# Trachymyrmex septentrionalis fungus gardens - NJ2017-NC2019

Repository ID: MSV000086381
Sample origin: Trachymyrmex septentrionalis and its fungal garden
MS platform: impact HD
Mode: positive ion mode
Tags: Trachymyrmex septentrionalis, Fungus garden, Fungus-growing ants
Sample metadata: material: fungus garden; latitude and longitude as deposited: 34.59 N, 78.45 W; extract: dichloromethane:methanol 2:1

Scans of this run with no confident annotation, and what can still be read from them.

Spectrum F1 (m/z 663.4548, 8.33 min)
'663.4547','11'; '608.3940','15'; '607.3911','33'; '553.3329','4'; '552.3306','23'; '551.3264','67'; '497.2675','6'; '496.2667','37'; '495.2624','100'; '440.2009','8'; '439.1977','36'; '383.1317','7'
Ion formula C42H64O4P+; adduct and structure open. This scan alone may not settle the call.

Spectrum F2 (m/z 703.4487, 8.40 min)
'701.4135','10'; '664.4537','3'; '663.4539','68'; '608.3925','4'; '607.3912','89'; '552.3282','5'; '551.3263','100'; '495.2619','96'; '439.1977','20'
Ion formula probably C42H65NaO5P+. Estimated probability 0.87.
Peaks: 663.4539 = C42H64O4P+ loss of HNaO | 607.3912 = C38H56O4P+ loss of C4H9NaO | 551.3263 = C32H49NaO4P+ loss of C10H16O

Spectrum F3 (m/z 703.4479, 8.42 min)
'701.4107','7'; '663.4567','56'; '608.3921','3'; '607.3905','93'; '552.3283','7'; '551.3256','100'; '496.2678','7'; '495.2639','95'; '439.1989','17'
Ion formula probably C42H65NaO5P+. Estimated probability 0.87.
Peaks: 551.3256 = C32H49NaO4P+ loss of C10H16O | 495.2639 = C28H41NaO4P+

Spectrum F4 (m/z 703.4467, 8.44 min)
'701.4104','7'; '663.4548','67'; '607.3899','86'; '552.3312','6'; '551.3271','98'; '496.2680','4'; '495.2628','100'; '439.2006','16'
Ion formula probably C42H65NaO5P+. Estimated probability 0.87.
Peaks: 663.4548 = C42H64O4P+ loss of HNaO | 495.2628 = C28H41NaO4P+ | 439.2006 = C24H33NaO4P+

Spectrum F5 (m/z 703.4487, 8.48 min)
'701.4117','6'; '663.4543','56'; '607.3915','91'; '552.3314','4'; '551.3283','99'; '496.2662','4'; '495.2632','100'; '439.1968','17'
Ion formula probably C42H65NaO5P+. Estimated probability 0.87.
Peaks: 663.4543 = C42H64O4P+ loss of HNaO | 607.3915 = C38H56O4P+ loss of C4H9NaO | 551.3283 = C34H48O4P+ loss of C8H17NaO | 495.2632 = C28H41NaO4P+

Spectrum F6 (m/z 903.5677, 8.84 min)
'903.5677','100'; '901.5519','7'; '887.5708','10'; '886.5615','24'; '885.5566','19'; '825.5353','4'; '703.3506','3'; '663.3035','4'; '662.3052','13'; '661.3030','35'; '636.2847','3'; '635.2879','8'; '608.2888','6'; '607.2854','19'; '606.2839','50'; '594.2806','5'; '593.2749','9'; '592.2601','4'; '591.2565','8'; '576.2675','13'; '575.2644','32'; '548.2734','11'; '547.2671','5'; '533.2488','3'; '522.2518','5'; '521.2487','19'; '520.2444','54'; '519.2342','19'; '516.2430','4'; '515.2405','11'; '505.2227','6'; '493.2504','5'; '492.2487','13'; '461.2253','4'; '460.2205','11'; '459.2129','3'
Likely formula C55H74N4O7 ([M+H]+, ion C55H75N4O7+). Class: Tetrapyrroles and derivatives. This scan alone may not settle the call. Estimated probability 0.85.
Peaks: 903.5677 = C55H75N4O7+ precursor | 886.5615 = C55H74N4O6+• | 661.3030 = C39H41N4O6+ | 606.2839 = C38H40NO6+ | 593.2749 = C35H37N4O5+ | 575.2644 = C35H35N4O4+ | 520.2444 = C29H34N3O6+ | 515.2405 = C30H33N3O5+• | 492.2487 = C28H34N3O5+ | 460.2205 = C24H32N2O7+• | 459.2129 = C24H31N2O7+

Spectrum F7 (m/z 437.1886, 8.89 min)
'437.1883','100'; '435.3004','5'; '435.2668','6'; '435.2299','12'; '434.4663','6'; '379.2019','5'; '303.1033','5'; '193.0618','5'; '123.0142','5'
Ion formula probably C25H29N2O3S+. This scan alone may not settle the call.

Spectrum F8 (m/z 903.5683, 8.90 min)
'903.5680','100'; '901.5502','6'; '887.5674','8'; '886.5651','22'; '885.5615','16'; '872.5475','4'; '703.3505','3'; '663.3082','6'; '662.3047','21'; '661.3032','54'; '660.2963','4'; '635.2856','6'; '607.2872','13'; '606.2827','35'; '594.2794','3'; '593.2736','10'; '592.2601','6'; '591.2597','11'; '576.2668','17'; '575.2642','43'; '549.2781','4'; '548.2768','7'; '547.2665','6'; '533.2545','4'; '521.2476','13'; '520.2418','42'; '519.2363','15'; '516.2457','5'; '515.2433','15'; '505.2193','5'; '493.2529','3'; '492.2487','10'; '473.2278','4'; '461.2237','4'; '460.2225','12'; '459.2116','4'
Ion formula probably C55H75N4O7+. The call may need more than this one scan. Estimated probability 0.57.
Peaks: 903.5680 = C55H75N4O7+ precursor | 661.3032 = C39H41N4O6+ | 660.2963 = C41H42NO7+ | 635.2856 = C37H39N4O6+ | 606.2827 = C36H38N4O5+• | 591.2597 = C35H35N4O5+ | 575.2642 = C35H35N4O4+ | 547.2665 = C31H37N3O6+• | 492.2487 = C28H34N3O5+ | 460.2225 = C27H30N3O4+

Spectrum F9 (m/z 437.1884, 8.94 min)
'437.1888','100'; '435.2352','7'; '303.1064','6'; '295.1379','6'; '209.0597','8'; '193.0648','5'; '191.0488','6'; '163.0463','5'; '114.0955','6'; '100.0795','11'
Ion formula probably C25H29N2O3S+. This scan alone may not settle the call.

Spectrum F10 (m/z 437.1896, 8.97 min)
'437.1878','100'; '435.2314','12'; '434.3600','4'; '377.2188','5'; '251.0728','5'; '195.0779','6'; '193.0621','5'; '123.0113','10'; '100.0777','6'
Ion formula probably C25H29N2O3S+. This scan alone may not settle the call.

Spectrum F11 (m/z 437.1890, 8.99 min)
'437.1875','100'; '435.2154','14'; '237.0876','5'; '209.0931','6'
Ion formula probably C25H29N2O3S+. This scan alone may not settle the call.

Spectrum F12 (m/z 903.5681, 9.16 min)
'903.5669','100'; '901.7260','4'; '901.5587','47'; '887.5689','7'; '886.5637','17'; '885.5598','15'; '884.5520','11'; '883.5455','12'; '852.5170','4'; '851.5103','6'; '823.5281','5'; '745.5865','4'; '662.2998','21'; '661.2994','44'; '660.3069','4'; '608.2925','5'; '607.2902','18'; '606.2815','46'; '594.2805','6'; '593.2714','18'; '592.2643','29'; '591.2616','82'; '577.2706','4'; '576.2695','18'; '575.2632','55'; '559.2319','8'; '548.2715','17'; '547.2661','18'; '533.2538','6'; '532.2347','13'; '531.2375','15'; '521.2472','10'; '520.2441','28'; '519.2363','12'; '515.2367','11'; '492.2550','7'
Ion formula probably C55H75N4O7+. The call may need more than this one scan.

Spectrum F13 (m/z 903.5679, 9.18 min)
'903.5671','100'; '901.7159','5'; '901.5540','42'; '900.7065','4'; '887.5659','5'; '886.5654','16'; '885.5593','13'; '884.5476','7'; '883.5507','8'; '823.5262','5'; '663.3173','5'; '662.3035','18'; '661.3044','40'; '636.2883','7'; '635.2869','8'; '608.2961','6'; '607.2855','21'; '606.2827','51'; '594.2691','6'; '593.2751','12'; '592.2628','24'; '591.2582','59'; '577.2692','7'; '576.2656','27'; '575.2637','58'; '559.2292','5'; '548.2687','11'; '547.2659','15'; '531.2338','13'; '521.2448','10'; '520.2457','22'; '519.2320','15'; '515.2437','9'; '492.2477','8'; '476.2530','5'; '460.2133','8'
Ion formula probably C55H75N4O7+. The call may need more than this one scan.

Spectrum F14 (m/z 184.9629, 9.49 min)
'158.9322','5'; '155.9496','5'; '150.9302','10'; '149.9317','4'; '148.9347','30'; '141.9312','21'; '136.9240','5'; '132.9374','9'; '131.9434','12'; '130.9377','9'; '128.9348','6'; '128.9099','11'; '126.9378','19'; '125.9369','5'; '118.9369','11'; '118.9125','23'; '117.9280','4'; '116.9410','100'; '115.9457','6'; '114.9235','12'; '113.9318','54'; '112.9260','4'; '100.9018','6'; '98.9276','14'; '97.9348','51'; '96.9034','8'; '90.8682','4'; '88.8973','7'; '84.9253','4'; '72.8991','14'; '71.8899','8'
Reads as inorganic or metal-containing ion. Estimated probability 0.80.
